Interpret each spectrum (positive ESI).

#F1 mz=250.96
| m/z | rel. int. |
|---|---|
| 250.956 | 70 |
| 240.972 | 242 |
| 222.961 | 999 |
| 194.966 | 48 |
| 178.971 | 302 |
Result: Reads as inorganic or metal-containing ion. (p = 0.80). Eluted at 149 s.

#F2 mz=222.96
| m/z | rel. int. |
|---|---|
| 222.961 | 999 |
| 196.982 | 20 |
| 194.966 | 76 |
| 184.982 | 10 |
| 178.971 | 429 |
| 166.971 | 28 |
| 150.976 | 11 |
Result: Reads as inorganic or metal-containing ion. (p = 0.80). Eluted at 160 s.

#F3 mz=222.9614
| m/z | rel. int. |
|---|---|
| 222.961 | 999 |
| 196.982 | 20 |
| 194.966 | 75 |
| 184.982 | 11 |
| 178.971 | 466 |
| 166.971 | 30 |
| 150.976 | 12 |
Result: Reads as inorganic or metal-containing ion. (p = 0.80). Eluted at 154 s.

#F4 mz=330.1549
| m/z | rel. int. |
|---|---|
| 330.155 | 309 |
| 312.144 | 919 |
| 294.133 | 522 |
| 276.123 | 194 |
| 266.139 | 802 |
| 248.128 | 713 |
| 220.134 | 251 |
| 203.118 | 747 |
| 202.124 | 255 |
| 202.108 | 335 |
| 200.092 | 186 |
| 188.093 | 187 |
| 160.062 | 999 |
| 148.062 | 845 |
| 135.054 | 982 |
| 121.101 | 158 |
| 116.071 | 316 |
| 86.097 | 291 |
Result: By mass alone: 160.062 C7H6N5+, 148.062 C6H6N5+, 121.101 C9H13+, 116.071 C5H10NO2+, 86.097 C5H12N+. Often a marker: 86.097 (leucine or isoleucine immonium); isomers are possible. Eluted at 151 s.

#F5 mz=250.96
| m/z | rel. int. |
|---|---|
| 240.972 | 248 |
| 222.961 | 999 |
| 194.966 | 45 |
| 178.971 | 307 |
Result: Reads as inorganic or metal-containing ion. (p = 0.80). Eluted at 155 s.

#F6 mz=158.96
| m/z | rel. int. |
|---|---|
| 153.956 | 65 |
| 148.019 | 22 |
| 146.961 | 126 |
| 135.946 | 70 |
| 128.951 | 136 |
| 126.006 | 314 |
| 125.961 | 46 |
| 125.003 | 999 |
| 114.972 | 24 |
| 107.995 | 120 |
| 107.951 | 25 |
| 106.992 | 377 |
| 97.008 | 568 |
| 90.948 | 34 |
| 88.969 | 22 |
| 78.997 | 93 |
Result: Reads as inorganic or metal-containing ion. This scan alone may not settle the call. (p = 0.78). Eluted at 159 s.

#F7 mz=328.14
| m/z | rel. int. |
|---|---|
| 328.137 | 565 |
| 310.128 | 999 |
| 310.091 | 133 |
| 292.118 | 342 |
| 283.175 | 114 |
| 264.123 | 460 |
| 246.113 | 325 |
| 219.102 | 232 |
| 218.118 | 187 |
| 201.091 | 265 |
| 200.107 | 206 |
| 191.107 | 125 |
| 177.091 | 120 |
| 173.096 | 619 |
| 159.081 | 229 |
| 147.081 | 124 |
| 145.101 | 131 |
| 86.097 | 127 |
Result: By mass alone: 86.097 C5H12N+. Eluted at 154 s.

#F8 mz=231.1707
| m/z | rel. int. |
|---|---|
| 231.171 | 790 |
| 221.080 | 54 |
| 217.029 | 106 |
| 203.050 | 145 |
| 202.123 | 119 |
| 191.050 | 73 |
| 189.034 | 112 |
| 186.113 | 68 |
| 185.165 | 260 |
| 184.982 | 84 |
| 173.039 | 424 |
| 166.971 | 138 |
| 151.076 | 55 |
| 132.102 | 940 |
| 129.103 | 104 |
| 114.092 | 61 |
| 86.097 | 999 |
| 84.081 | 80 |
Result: By mass alone: 132.102 C6H14NO2+, 129.103 C6H13N2O+, 114.092 C6H12NO+, 86.097 C5H12N+, 84.081 C5H10N+. Often a marker: 86.097 (leucine or isoleucine immonium); isomers are possible. Eluted at 155 s.

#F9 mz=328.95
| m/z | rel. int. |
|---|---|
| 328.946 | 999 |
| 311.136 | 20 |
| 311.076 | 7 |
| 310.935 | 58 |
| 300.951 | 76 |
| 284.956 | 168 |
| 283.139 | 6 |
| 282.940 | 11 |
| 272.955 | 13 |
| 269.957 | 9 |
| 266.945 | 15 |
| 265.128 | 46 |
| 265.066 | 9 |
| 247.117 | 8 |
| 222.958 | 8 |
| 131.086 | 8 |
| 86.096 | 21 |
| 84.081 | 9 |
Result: Reads as inorganic or metal-containing ion. (p = 0.80). Eluted at 143 s.

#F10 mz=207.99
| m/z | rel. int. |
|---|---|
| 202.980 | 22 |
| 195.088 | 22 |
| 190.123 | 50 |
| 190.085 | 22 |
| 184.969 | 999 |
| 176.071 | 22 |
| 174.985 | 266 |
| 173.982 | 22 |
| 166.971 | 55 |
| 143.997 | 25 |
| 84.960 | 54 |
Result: Reads as inorganic or metal-containing ion. (p = 0.80). Eluted at 157 s.

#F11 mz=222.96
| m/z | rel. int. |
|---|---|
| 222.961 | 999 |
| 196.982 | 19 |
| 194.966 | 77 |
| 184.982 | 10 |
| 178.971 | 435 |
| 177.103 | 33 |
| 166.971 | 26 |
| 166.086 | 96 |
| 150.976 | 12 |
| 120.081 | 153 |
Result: Reads as inorganic or metal-containing ion. (p = 0.80). Eluted at 147 s.

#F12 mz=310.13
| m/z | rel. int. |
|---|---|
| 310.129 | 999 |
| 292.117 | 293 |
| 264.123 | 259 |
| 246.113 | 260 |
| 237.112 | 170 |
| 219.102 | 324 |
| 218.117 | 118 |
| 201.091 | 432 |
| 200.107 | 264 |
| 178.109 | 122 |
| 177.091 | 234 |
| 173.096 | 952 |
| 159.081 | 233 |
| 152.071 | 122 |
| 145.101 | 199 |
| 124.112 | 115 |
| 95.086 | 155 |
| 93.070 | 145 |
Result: By mass alone: 152.071 C8H10NO2+, 145.101 C11H13+, 124.112 C8H14N+, 95.086 C7H11+, 93.070 C7H9+. Eluted at 164 s.

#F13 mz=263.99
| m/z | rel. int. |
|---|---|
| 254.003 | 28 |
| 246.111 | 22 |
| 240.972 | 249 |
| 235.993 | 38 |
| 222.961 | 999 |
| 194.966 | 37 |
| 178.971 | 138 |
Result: Reads as inorganic or metal-containing ion. (p = 0.80). Eluted at 158 s.

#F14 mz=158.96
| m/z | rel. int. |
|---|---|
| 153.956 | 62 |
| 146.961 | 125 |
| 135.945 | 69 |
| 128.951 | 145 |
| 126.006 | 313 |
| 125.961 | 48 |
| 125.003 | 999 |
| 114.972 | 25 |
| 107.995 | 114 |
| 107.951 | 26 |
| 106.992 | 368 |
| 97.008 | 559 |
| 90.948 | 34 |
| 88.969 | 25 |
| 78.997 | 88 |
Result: Reads as inorganic or metal-containing ion. This scan alone may not settle the call. (p = 0.78). Eluted at 152 s.

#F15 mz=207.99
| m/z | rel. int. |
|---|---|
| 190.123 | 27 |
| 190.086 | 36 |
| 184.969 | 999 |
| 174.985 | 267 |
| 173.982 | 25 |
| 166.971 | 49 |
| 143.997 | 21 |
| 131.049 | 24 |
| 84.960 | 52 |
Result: Reads as inorganic or metal-containing ion. (p = 0.80). Eluted at 150 s.

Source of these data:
Study organism: Pseudonitzschia
MS platform: Q-Exactive
Preparation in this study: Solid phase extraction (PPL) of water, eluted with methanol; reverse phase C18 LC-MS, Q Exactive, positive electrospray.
Extract: unfiltered
Setting: coastal seawater site
Material: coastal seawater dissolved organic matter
Title: Pseudonitzschia Metabolomes
Keywords: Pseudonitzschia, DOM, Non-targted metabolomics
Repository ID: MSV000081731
